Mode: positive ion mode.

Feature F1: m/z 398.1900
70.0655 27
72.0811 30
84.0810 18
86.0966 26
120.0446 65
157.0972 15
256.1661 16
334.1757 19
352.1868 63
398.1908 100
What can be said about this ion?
Best ion formula, uncertain: C18H28N3O7+. Estimated probability 0.72. Eluted at 114 s.
Peak assignments: 70.0655: C4H8N+ | 72.0811: C4H10N+ | 84.0810: C5H10N+ | 86.0966: C5H12N+ | 120.0446: C7H6NO+ | 157.0972: C7H13N2O2+ | 256.1661: C12H22N3O3+ | 334.1757: C17H24N3O4+ (loss of CH2O2 + H2O) | 352.1868: C17H26N3O5+ (loss of CH2O2) | 398.1908: C18H28N3O7+ precursor

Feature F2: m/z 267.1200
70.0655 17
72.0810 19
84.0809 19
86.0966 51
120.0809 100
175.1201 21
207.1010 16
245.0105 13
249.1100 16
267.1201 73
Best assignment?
Neutral losses: H2O to 249.1100. By mass alone: 120.0809 C8H10N+, 86.0966 C5H12N+, 84.0809 C5H10N+, 72.0810 C4H10N+, 70.0655 C4H8N+. Commonly read as 120.0809 (phenylalanine immonium), 86.0966 (leucine or isoleucine immonium), 84.0809 (lysine or pipecolate immonium), though other structures fit. No confident formula. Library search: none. Eluted at 114 s.

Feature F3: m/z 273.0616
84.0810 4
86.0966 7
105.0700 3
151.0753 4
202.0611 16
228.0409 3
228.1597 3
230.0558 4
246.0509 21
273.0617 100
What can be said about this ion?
Reads as metal adduct ion. Estimated probability 0.66. Eluted at 115 s.

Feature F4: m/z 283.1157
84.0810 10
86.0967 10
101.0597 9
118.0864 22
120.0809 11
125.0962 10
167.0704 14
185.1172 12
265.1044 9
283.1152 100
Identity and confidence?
Neutral losses: H2O to 265.1044. By mass alone: 120.0809 C8H10N+, 118.0864 C5H12NO2+, 86.0967 C5H12N+, 84.0810 C5H10N+. Commonly read as 120.0809 (phenylalanine immonium), 86.0967 (leucine or isoleucine immonium), 84.0810 (lysine or pipecolate immonium), though other structures fit. No confident formula. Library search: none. Eluted at 116 s.

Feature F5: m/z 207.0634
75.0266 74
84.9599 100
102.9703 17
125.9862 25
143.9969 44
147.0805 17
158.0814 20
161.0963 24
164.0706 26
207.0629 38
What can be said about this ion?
Ion formula C9H12NaO4+; adduct and structure open. This scan alone may not settle the call. Much of the strong signal is not assigned to this ion. Eluted at 117 s.

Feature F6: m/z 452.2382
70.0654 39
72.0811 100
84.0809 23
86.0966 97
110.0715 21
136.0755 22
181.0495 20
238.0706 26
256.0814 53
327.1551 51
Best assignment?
By mass alone: 86.0966 C5H12N+, 84.0809 C5H10N+, 72.0811 C4H10N+, 70.0654 C4H8N+. Commonly read as 86.0966 (leucine or isoleucine immonium), 84.0809 (lysine or pipecolate immonium), 70.0654 (proline immonium), though other structures fit. Ranked ion formulas (unconfirmed): C22H34N3O7+ 0.12. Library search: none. Eluted at 117 s.

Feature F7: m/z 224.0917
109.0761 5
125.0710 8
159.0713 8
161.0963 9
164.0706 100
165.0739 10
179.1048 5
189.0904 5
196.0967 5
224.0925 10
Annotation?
Likely formula C11H13NO4 ([M+H]+, ion C11H14NO4+). Estimated probability 0.83. Eluted at 118 s.
Peak assignments: 164.0706: C9H10NO2+ (loss of C2H4O2) | 196.0967: C10H14NO3+ (loss of CO) | 224.0925: C11H14NO4+ precursor

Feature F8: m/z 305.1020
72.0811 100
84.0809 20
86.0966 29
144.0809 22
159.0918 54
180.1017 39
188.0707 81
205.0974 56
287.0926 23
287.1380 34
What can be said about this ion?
Neutral losses: H2O to 287.0926. By mass alone: 159.0918 C10H11N2+, 144.0809 C10H10N+, 86.0966 C5H12N+, 84.0809 C5H10N+, 72.0811 C4H10N+. Commonly read as 159.0918 (tryptophan immonium), 86.0966 (leucine or isoleucine immonium), 84.0809 (lysine or pipecolate immonium), though other structures fit. No confident formula. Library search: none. Eluted at 118 s.

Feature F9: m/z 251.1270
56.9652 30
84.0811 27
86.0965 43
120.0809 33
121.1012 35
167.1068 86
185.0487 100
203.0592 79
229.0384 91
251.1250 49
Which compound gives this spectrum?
By mass alone: 120.0809 C8H10N+, 86.0965 C5H12N+, 84.0811 C5H10N+. Commonly read as 120.0809 (phenylalanine immonium), 86.0965 (leucine or isoleucine immonium), 84.0811 (lysine or pipecolate immonium), though other structures fit. No confident formula. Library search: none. Eluted at 118 s.

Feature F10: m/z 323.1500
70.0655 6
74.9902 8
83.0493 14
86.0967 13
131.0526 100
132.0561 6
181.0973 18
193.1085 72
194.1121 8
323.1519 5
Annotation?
By mass alone: 86.0967 C5H12N+, 70.0655 C4H8N+. No confident formula. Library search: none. Eluted at 118 s.

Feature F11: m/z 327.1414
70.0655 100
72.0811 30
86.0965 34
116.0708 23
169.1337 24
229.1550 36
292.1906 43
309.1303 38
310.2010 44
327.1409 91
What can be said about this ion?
Neutral losses: H2O to 309.1303. By mass alone: 116.0708 C5H10NO2+, 86.0965 C5H12N+, 72.0811 C4H10N+, 70.0655 C4H8N+. Commonly read as 86.0965 (leucine or isoleucine immonium), 70.0655 (proline immonium), though other structures fit. No confident formula. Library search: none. Eluted at 119 s.

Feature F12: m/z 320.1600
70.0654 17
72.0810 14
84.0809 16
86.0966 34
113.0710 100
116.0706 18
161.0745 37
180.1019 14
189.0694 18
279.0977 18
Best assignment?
Best ion formula, uncertain: C16H22N3O4+. This scan alone may not settle the call. Estimated probability 0.71. Eluted at 120 s.
Peak assignments: 70.0654: C4H8N+ | 72.0810: C4H10N+ | 84.0809: C5H10N+ | 86.0966: C5H12N+ | 113.0710: C5H9N2O+ | 116.0706: C5H10NO2+ | 180.1019: C10H14NO2+ | 189.0694: C15H9+

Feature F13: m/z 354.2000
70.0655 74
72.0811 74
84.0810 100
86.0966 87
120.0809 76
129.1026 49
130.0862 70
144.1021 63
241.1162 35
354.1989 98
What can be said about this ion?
Likely formula C15H29N3O5 ([M+Na]+, ion C15H29N3NaO5+). Estimated probability 0.72. Eluted at 120 s.
Peak assignments: 70.0655: C4H8N+ | 72.0811: C4H10N+ | 84.0810: C5H10N+ | 86.0966: C5H12N+ | 120.0809: C8H10N+ | 129.1026: C6H13N2O+ | 130.0862: C6H12NO2+ | 144.1021: C7H14NO2+ | 241.1162: C9H18N2NaO4+ | 354.1989: C15H29N3NaO5+ precursor

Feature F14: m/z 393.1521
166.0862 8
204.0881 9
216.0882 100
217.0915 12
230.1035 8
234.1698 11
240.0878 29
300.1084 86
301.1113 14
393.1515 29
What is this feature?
Tentatively COC(=O)NC(C(=O)OC)C(O)Cc1c(C)nc2n(C)c3nc[nH]c3c(=O)n12 (C16H20N6O6, [M+H]+). Class: Carboxylic acids and derivatives. Estimated probability 0.65. Eluted at 120 s.
Peak assignments: 166.0862: C9H12NO2+ | 204.0881: C9H10N5O+ | 216.0882: C10H10N5O+ | 300.1084: C14H14N5O3+ (loss of C2H7NO3) | 393.1515: C16H21N6O6+ precursor
Possible structures for C16H20N6O6 [M+H]+ (probability): COC(=O)NC(C(=O)OC)C(O)Cc1c(C)nc2n(C)c3nc[nH]c3c(=O)n12: 65% | COC(=O)NC(CC(O)c1c(C)nc2n(C)c3nc[nH]c3c(=O)n12)C(=O)OC (in silico): 3% | none of these: 32%

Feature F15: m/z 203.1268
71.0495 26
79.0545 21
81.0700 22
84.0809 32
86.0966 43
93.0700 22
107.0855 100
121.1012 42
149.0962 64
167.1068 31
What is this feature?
Neutral losses: 2 H2O to 167.1068, 3 H2O to 149.0962. By mass alone: 86.0966 C5H12N+, 84.0809 C5H10N+, 81.0700 C6H9+, 71.0495 C4H7O+. Commonly read as 86.0966 (leucine or isoleucine immonium), 84.0809 (lysine or pipecolate immonium), though other structures fit. No confident formula. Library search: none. Eluted at 120 s.

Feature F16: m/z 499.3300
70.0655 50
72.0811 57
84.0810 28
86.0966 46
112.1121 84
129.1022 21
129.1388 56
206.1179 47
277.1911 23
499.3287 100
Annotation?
Tentatively O=C(CCc1ccccc1O)NCCCNCCCCNCCCNC(=O)CCc1ccccc1O or a related isomer (C28H42N4O4, [M+H]+). Class: Phenols. Estimated probability 0.50. Eluted at 121 s.
Peak assignments: 70.0655: C4H8N+ | 72.0811: C4H10N+ | 84.0810: C5H10N+ | 86.0966: C5H12N+ | 112.1121: C7H14N+ | 129.1022: C6H13N2O+ | 129.1388: C7H17N2+ | 206.1179: C12H16NO2+ | 277.1911: C16H25N2O2+ | 499.3287: C28H43N4O4+ precursor
Possible structures for C28H42N4O4 [M+H]+ (probability): O=C(CCc1ccccc1O)NCCCNCCCCNCCCNC(=O)CCc1ccccc1O: 17% | NCCCNCCCCN(CCCNC(=O)CCc1ccc(O)cc1)C(=O)CCc1ccc(O)cc1 (in silico): 7% | O=C(CCc1ccc(O)cc1)NCCCNCCCCNCCCNC(=O)CCc1ccc(O)cc1: 4% | none of these: 72%

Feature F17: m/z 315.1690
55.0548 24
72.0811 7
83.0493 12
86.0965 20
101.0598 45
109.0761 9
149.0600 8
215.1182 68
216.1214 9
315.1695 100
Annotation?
Best ion formula, uncertain: C18H23N2O3+. Estimated probability 0.70. Eluted at 122 s.
Peak assignments: 55.0548: C4H7+ | 72.0811: C4H10N+ | 83.0493: C5H7O+ | 86.0965: C5H12N+ | 101.0598: C5H9O2+ | 109.0761: C6H9N2+ | 149.0600: C9H9O2+ | 215.1182: C13H15N2O+ | 315.1695: C18H23N2O3+ precursor

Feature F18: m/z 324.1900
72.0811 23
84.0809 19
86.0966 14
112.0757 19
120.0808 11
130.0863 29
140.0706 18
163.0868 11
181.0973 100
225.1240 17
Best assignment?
Best ion formula, uncertain: C14H27N3NaO4+. This scan alone may not settle the call. Estimated probability 0.56. Eluted at 123 s.
Peak assignments: 72.0811: C4H10N+ | 84.0809: C5H10N+ | 86.0966: C5H12N+ | 112.0757: C6H10NO+ | 120.0808: C8H10N+ | 130.0863: C6H12NO2+ | 140.0706: C7H10NO2+ | 163.0868: C9H11N2O+ | 181.0973: C9H13N2O2+ | 225.1240: C11H17N2O3+ (loss of C3H10NNaO)

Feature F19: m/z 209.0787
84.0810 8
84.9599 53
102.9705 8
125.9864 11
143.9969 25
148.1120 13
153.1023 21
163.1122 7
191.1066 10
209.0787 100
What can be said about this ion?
No confident formula. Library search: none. Eluted at 123 s.

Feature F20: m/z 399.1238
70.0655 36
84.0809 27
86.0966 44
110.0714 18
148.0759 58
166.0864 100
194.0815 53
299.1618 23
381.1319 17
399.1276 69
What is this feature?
By mass alone: 86.0966 C5H12N+, 84.0809 C5H10N+, 70.0655 C4H8N+. Commonly read as 86.0966 (leucine or isoleucine immonium), 84.0809 (lysine or pipecolate immonium), 70.0655 (proline immonium), though other structures fit. Ranked ion formulas (unconfirmed): C17H23N2O7S+ 0.13. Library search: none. Eluted at 124 s.

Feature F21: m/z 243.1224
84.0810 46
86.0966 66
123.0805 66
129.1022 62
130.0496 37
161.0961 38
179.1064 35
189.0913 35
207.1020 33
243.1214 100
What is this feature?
Neutral losses: 2 H2O to 207.1020, 3 H2O to 189.0913, CH2O2 + H2O to 179.1064. By mass alone: 86.0966 C5H12N+, 84.0810 C5H10N+. Commonly read as 86.0966 (leucine or isoleucine immonium), 84.0810 (lysine or pipecolate immonium), though other structures fit. No confident formula. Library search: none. Eluted at 124 s.

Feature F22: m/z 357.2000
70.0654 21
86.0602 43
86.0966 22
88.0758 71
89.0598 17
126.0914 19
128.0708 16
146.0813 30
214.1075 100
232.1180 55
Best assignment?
By mass alone: 146.0813 C6H12NO3+, 89.0598 C4H9O2+, 88.0758 C4H10NO+, 86.0966 C5H12N+, 86.0602 C4H8NO+, 70.0654 C4H8N+. Commonly read as 89.0598 (polyethylene glycol unit), 86.0966 (leucine or isoleucine immonium), 70.0654 (proline immonium), though other structures fit. No confident formula. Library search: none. Eluted at 125 s.

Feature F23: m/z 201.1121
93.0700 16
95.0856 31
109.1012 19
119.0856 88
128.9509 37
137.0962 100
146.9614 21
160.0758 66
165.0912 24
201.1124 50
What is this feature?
Likely formula C10H16O4 ([M+H]+, ion C10H17O4+). Estimated probability 0.77. Eluted at 125 s.
Peak assignments: 93.0700: C7H9+ | 95.0856: C7H11+ | 109.1012: C8H13+ (loss of C2H4O4) | 119.0856: C9H11+ (loss of CH6O4) | 137.0962: C9H13O+ (loss of CH2O2 + H2O) | 165.0912: C10H13O2+ (loss of 2 H2O) | 201.1124: C10H17O4+ precursor

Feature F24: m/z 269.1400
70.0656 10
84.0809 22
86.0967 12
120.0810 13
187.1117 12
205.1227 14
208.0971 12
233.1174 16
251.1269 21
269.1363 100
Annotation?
By mass alone: 120.0810 C8H10N+, 86.0967 C5H12N+, 84.0809 C5H10N+, 70.0656 C4H8N+. Commonly read as 120.0810 (phenylalanine immonium), 86.0967 (leucine or isoleucine immonium), 84.0809 (lysine or pipecolate immonium), though other structures fit. No confident formula. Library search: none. Eluted at 125 s.

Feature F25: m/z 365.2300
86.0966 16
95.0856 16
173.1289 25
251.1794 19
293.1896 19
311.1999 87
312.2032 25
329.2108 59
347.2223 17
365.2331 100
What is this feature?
Neutral losses: 3 H2O to 311.1999. By mass alone: 95.0856 C7H11+, 86.0966 C5H12N+. Commonly read as 86.0966 (leucine or isoleucine immonium), though other structures fit. No confident formula. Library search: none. Eluted at 126 s.

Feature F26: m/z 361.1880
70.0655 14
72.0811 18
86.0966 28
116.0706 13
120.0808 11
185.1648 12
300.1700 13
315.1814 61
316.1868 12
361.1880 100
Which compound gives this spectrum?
Best ion formula, uncertain: C18H25N4O4+. Estimated probability 0.66. Eluted at 126 s.
Peak assignments: 70.0655: C4H8N+ | 72.0811: C4H10N+ | 86.0966: C5H12N+ | 116.0706: C5H10NO2+ | 120.0808: C8H10N+ | 185.1648: C10H21N2O+ | 300.1700: C17H22N3O2+ (loss of CH3NO2) | 315.1814: C17H23N4O2+ (loss of CH2O2) | 361.1880: C18H25N4O4+ precursor

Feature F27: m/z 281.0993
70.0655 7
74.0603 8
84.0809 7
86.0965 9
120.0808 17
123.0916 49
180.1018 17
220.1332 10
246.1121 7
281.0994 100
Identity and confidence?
Best ion formula, uncertain: C10H21N2O3S2+. The call may need more than this one scan. Estimated probability 0.72. Eluted at 126 s.
Peak assignments: 70.0655: C4H8N+ | 74.0603: C3H8NO+ | 84.0809: C5H10N+ | 86.0965: C5H12N+ | 120.0808: C8H10N+ | 123.0916: C7H11N2+ | 180.1018: C10H14NO2+ | 281.0994: C10H21N2O3S2+ precursor
Possible structures for C10H20N2O3S2 [M+H]+ (probability): H-met-met-oh, CSCCC(N)C(=O)NC(CCSC)C(=O)O: 47% | none of these: 53%

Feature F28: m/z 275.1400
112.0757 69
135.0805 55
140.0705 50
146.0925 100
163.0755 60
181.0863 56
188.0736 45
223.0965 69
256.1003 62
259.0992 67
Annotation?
No confident formula. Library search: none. Eluted at 126 s.

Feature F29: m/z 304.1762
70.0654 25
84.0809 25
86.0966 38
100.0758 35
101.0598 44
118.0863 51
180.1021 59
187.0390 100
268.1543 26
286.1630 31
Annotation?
Best ion formula, uncertain: C14H26NO6+. The call may need more than this one scan. Estimated probability 0.71. Eluted at 127 s.
Peak assignments: 70.0654: C4H8N+ | 84.0809: C5H10N+ | 86.0966: C5H12N+ | 100.0758: C5H10NO+ | 101.0598: C5H9O2+ | 118.0863: C5H12NO2+ | 268.1543: C14H22NO4+ (loss of 2 H2O)

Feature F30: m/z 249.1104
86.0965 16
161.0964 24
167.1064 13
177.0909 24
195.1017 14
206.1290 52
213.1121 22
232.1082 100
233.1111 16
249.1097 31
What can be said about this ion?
By mass alone: 86.0965 C5H12N+. Commonly read as 86.0965 (leucine or isoleucine immonium), though other structures fit. No confident formula. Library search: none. Eluted at 128 s.

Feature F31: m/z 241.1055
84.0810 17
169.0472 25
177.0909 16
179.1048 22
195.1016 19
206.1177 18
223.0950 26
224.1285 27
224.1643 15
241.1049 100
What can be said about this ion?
Neutral losses: H2O to 223.0950. By mass alone: 84.0810 C5H10N+. Commonly read as 84.0810 (lysine or pipecolate immonium), though other structures fit. No confident formula. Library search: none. Eluted at 128 s.

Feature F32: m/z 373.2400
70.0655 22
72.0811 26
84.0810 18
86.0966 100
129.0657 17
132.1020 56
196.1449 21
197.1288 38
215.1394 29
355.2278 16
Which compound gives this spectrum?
By mass alone: 129.0657 C5H9N2O2+, 86.0966 C5H12N+, 84.0810 C5H10N+, 72.0811 C4H10N+, 70.0655 C4H8N+. Commonly read as 86.0966 (leucine or isoleucine immonium), 84.0810 (lysine or pipecolate immonium), 70.0655 (proline immonium), though other structures fit. No confident formula. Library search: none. Eluted at 129 s.

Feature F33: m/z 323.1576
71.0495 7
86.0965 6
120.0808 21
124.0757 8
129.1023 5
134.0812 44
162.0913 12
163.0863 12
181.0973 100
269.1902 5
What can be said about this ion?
By mass alone: 134.0812 C5H12NO3+, 120.0808 C8H10N+, 86.0965 C5H12N+, 71.0495 C4H7O+. Commonly read as 120.0808 (phenylalanine immonium), though other structures fit. No confident formula. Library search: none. Eluted at 129 s.

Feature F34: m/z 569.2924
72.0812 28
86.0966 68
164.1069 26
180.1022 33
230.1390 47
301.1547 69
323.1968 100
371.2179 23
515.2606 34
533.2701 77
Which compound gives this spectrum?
Neutral losses: 2 H2O to 533.2701, 3 H2O to 515.2606. By mass alone: 86.0966 C5H12N+, 72.0812 C4H10N+. Commonly read as 86.0966 (leucine or isoleucine immonium), though other structures fit. No confident formula. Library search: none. Eluted at 129 s.

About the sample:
Species: Rattus norvegicus
Instrument: Q Exactive
Run details: material: feces
Title: ONR RatStudy
